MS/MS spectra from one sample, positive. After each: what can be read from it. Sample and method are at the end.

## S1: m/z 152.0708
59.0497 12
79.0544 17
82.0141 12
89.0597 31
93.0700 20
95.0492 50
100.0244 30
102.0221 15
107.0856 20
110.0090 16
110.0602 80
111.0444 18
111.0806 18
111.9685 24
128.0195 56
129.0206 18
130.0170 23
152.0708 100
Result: The ion is C8H10NO2+. Possibly formed in the source. RT 1.5 min.

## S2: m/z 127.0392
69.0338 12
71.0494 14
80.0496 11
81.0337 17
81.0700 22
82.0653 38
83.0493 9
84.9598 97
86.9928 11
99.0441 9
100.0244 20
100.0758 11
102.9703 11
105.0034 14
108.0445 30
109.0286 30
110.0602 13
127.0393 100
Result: The ion is C6H7O3+. This scan alone may not settle the call. Much of the strong signal is not assigned to this ion. RT 1.4 min.

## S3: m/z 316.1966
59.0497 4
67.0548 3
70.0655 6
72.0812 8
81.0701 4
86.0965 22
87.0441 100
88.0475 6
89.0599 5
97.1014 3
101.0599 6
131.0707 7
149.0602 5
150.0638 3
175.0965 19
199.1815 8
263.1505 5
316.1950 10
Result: Fragments with one fitting formula: 101.0599 C5H9O2+, 89.0599 C4H9O2+, 87.0441 C4H7O2+, 86.0965 C5H12N+, 72.0812 C4H10N+, 70.0655 C4H8N+. Commonly read as 86.0965 (leucine or isoleucine immonium), though other structures fit. Formula: undetermined. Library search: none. RT 1.4 min.

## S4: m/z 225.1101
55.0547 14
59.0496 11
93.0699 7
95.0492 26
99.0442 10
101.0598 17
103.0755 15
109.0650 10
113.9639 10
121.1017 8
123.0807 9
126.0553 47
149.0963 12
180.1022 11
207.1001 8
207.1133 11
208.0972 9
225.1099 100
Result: Losses from the precursor: H2O to 207.1001. Fragments with one fitting formula: 103.0755 C5H11O2+, 101.0598 C5H9O2+, 99.0442 C5H7O2+, 59.0496 C3H7O+, 55.0547 C4H7+. Formula: undetermined. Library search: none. RT 1.4 min.

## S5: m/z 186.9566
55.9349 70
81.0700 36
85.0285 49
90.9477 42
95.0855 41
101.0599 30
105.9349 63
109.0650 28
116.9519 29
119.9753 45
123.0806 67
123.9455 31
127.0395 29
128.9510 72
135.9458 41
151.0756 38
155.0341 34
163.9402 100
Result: Likely iron adduct ion: FeC4H5NO4+. RT 1.5 min.

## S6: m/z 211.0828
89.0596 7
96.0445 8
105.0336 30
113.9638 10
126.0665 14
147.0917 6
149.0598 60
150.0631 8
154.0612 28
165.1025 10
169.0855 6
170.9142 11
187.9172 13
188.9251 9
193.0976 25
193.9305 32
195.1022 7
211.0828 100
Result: C8H11N4O3+; most likely C8H10N4O3 as [M+H]+. No structure assigned. RT 1.5 min.

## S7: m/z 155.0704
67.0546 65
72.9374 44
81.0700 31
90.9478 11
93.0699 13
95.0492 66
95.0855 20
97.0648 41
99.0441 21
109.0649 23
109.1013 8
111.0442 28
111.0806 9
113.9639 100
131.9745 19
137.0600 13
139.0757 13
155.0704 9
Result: The ion is C8H11O3+. RT 1.4 min.
Annotated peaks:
  155.0704 C8H11O3+ precursor
  137.0600 C8H9O2+ (loss of H2O)
  111.0806 C7H11O+ (loss of CO2)
  111.0442 C6H7O2+ (loss of C2H4O)
  109.0649 C7H9O+ (loss of CH2O2)
  99.0441 C5H7O2+ (loss of C3H4O)
  97.0648 C6H9O+ (loss of C2H2O2)
  95.0492 C6H7O+ (loss of C2H4O2)
  93.0699 C7H9+ (loss of CH2O3)
  81.0700 C6H9+ (loss of C2H2O3)
  67.0546 C5H7+ (loss of C3H4O3)

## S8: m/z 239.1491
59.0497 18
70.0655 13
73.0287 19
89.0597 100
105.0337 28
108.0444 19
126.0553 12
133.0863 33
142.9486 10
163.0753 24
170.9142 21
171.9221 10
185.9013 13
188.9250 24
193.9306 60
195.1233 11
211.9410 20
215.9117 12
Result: Fragments with one fitting formula: 133.0863 C6H13O3+, 126.0553 C6H8NO2+, 108.0444 C6H6NO+, 89.0597 C4H9O2+, 70.0655 C4H8N+, 59.0497 C3H7O+. Commonly read as 133.0863 (polyethylene glycol unit), 89.0597 (polyethylene glycol unit), though other structures fit. Formula: undetermined. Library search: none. RT 1.5 min.

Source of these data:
Organism or sample type: Homo sapiens
Mass spectrometer: Q Exactive
Study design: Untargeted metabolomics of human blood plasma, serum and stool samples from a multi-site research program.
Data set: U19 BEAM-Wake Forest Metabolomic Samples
Keywords: Serum, Plasma, Fecal
